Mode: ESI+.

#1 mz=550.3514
86.095  5
104.107  32 C5H14NO+
124.999  4 C2H6O4P+
184.073  100 C5H15NO4P+
185.075  10
500.309  6
518.321  31
519.324  11
Interpretation: Probably PC 19:1, C27H52NO8P, as [M+H]+. Eluted at 401 s.

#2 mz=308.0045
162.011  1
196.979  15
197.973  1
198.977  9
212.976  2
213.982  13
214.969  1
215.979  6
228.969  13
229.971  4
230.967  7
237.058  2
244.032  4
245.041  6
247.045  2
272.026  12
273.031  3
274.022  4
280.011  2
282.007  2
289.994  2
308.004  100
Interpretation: Best structure, with high confidence: Quinoxyfen, Fc1ccc(Oc2ccnc3cc(Cl)cc(Cl)c23)cc1 (C15H8Cl2FNO, [M+H]+). Eluted at 444 s.

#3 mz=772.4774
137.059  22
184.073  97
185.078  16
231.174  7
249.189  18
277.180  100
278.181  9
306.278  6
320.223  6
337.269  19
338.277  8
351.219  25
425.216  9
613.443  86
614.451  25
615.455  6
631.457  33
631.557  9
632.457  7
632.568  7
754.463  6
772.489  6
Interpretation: Neutral losses: C2H8NO4P to 631.457. No formula scored well. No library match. Eluted at 490 s.

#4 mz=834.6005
146.982  28
184.074  100 C5H15NO4P+
208.001  16 C5H7NO6P+
275.971  5
629.544  10
650.605  6
651.537  27 C43H71O4+
652.539  10
653.534  4
654.566  5
654.620  8 C44H80NO2+
655.573  27
709.509  5
768.591  8 C44H83NO7P+
774.586  11
775.531  13 C45H76O8P+
775.593  9
776.531  7
777.541  5 C45H78O8P+
834.607  31 C48H85NO8P+ precursor
Interpretation: Probably PC 40:6, C48H84NO8P, as [M+H]+. A better scan would help confirm this. Eluted at 570 s.

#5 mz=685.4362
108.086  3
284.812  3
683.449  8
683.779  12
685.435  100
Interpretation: Best ion formula, uncertain: C42H63NaO4P+. This ion alone may not settle the call. Eluted at 598 s.

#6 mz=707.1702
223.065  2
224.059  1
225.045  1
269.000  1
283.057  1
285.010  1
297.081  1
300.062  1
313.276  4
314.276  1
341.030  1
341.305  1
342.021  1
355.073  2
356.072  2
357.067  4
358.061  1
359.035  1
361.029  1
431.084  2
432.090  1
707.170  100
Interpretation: No formula scored well. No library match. Eluted at 606 s.

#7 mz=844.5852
184.076  29 C12H10NO+
655.553  8
656.565  20
844.582  100 C49H83NO8P+ precursor
Interpretation: Best ion formula, uncertain: C49H83NO8P+. Eluted at 638 s.

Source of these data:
Source given for the study: food metagenome
Mass spectrometer: maXis
Preparation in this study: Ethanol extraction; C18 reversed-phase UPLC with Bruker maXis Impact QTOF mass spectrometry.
Extract: ethanol
Material: food
Method: C18 RP-UPLC, Bruker maXis Impact QTOF
Project: ONR - Human Diet - QTOF
